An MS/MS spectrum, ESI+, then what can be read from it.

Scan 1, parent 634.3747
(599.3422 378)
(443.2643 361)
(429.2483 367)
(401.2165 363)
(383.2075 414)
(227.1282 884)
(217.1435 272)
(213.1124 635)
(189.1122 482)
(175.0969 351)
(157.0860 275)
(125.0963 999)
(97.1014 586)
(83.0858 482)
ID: Low-mass fragments fit 157.0860 C8H13O3+, 125.0963 C8H13O+, 97.1014 C7H13+, 83.0858 C6H11+. No confident formula. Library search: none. tR 5.8 min.

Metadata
Organism listed for the study: Homo sapiens
MS platform: Q Exactive
Setting: house
Material: surface swab
Extract: ethanol
Title: Homechem LCMS data
